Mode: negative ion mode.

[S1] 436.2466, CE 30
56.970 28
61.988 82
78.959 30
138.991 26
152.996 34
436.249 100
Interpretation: Tentative composition C20H39NO7P-. This scan alone may not settle the call. Retention time: 1.4 min.
Assigned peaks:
78.959 = O3P-
152.996 = C3H6O5P-
436.249 = C20H39NO7P- precursor

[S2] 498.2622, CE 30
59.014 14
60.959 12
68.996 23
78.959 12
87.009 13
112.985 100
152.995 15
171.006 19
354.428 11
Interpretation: Tentative composition C25H41NO7P-. This scan alone may not settle the call. Much of the strong signal is not assigned to this ion. Retention time: 1.4 min.

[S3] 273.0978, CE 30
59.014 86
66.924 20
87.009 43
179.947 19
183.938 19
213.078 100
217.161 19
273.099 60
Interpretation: Composition C12H17O7-; not identified further. The spectrum may be mixed. Retention time: 1.4 min.

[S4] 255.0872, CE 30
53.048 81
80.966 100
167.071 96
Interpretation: Composition C12H15O6-; not identified further. This scan alone may not settle the call. The spectrum may be mixed. Retention time: 1.4 min.

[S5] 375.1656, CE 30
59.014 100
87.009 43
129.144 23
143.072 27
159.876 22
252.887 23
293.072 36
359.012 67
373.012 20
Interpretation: Tentative composition C17H27O9-. This scan alone may not settle the call. Much of the strong signal is not assigned to this ion. The spectrum may be mixed. Retention time: 1.4 min.

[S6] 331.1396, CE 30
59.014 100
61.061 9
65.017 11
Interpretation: Tentative composition C15H23O8-. Retention time: 1.4 min.
Assigned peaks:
59.014 = C2H3O2-

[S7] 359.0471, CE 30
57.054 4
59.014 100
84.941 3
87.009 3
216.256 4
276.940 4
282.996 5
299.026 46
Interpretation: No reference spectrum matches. Ranked ion formulas (unconfirmed): C22H12ClO3- (73% of fragment height). Mass differences fit C2H4O2 to 299.026. Retention time: 1.4 min.

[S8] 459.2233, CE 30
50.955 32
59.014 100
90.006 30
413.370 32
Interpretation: Composition C22H35O10-; not identified further. This scan alone may not settle the call. The spectrum may be mixed. Retention time: 1.4 min.
Assigned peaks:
59.014 = C2H3O2-

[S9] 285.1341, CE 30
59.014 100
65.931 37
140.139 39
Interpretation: Tentative composition C14H21O6-. The spectrum may be mixed. Retention time: 1.4 min.
Assigned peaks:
59.014 = C2H3O2-

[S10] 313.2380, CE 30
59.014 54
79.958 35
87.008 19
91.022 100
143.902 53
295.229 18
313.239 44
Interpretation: Tentative composition C18H33O4-. This scan alone may not settle the call. Much of the strong signal is not assigned to this ion. The spectrum may be mixed. Retention time: 1.4 min.

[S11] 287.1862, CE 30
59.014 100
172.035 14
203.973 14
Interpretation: Ion C15H27O5-, likely [M-H]- of C15H28O5; structure open. The spectrum may be mixed. Retention time: 1.4 min.
Assigned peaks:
59.014 = C2H3O2-

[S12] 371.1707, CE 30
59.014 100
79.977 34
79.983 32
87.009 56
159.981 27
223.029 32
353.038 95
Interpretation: Tentative composition C18H27O8-. This scan alone may not settle the call. Much of the strong signal is not assigned to this ion. The spectrum may be mixed. Retention time: 1.4 min.

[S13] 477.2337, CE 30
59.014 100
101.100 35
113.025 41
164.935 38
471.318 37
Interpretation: Tentative composition C22H37O11-. The spectrum may be mixed. Retention time: 1.4 min.
Assigned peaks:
59.014 = C2H3O2-
113.025 = C5H5O3-

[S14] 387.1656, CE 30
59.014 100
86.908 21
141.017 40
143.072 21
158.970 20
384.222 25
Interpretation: Tentative composition C18H27O9-. This scan alone may not settle the call. The spectrum may be mixed. Retention time: 1.4 min.
Assigned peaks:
59.014 = C2H3O2-
143.072 = C7H11O3-

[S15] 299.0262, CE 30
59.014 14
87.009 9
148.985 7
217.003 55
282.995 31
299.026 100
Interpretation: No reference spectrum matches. No formula scored well. The spectrum may be mixed. Retention time: 1.4 min.

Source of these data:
MS platform: Thermo Orbitrap ID-X Tribrid
Study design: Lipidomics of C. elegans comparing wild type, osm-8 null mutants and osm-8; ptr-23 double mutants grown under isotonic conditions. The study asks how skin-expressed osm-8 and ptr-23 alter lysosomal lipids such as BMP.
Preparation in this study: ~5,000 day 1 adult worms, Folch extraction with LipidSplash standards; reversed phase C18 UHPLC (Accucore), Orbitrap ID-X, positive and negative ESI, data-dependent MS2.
Method: negative mode lipidomics, C18
Run type: pooled QC
Sample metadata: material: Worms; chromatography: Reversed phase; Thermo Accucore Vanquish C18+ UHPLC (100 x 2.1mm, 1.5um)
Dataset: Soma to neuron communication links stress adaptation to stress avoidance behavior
